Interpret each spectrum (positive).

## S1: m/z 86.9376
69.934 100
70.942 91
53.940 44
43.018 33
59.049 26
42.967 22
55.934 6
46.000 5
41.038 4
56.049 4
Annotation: Not annotated. RT = 19.3 min

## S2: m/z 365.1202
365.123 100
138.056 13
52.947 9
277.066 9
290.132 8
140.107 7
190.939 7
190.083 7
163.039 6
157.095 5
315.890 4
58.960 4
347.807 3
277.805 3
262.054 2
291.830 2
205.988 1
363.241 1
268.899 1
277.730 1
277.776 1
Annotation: Low-mass fragments fit 140.107 C8H14NO+, 138.056 C7H8NO2+. RT = 19.5 min

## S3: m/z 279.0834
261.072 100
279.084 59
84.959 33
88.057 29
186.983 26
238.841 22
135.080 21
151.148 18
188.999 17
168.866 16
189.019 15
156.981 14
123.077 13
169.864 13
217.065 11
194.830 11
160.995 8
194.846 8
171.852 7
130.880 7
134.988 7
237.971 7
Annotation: Tentative composition C12H16NaO6+. Some main peaks are unassigned, so the spectrum may be mixed. RT = 20.1 min

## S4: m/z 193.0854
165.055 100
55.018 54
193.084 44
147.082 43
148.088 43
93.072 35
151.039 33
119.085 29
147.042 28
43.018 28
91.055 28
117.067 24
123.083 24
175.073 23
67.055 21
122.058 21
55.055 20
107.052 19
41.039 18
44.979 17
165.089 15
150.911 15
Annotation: Composition C11H13O3+; not identified further. A better scan would help confirm this. (p = 0.96). RT = 20.1 min.
Fragment ions: 41.039 C3H5+ | 43.018 C2H3O+ | 55.018 C3H3O+ | 55.055 C4H7+ | 67.055 C5H7+ | 91.055 C7H7+ | 119.085 C9H11+ | 148.088 C10H12O+• | 151.039 C8H7O3+ | 165.055 C9H9O3+ | 193.084 C11H13O3+ precursor

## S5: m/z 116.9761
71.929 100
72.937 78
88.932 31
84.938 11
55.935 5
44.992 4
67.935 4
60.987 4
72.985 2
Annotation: Reads as inorganic or metal-containing ion. (p = 0.80). RT = 20.3 min

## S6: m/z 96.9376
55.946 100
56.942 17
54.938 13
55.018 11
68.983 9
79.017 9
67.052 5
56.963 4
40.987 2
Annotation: Reads as inorganic or metal-containing ion. (p = 0.80). RT = 20.6 min

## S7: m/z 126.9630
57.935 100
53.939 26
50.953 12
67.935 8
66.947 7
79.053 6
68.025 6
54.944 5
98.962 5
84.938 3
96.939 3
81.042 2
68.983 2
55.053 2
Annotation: Reads as inorganic or metal-containing ion. (p = 0.80). RT = 20.6 min

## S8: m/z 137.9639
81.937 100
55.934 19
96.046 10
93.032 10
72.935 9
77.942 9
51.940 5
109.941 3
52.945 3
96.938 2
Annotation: Reads as inorganic or metal-containing ion. (p = 0.80). RT = 20.9 min

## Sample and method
Source: Homo sapiens
Mass spectrometer: 6545 Q-TOF LC/MS
Data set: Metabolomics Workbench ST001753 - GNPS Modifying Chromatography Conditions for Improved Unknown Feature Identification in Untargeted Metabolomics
